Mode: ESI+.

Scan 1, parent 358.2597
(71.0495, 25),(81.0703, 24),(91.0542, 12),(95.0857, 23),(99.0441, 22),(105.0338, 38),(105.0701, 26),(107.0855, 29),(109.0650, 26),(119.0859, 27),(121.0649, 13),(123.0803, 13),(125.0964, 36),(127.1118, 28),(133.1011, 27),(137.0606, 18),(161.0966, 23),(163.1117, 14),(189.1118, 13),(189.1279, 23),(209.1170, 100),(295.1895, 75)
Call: Fragments with one fitting formula: 133.1011 C10H13+, 127.1118 C8H15O+, 125.0964 C8H13O+, 123.0803 C8H11O+, 121.0649 C8H9O+, 119.0859 C9H11+, 109.0650 C7H9O+, 107.0855 C8H11+, 105.0701 C8H9+, 99.0441 C5H7O2+, 95.0857 C7H11+, 91.0542 C7H7+, 81.0703 C6H9+, 71.0495 C4H7O+. Formula candidates: C19H36NO5+ (score 0.29, explains 87%). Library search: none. Retention 3.9 min.

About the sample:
Instrument: Q Exactive
Run type: blank
Method: C18 RP-UHPLC Q Exactive positive
Title: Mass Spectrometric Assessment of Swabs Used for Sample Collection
Keywords: Swab, metabolomics, GNPS, feces
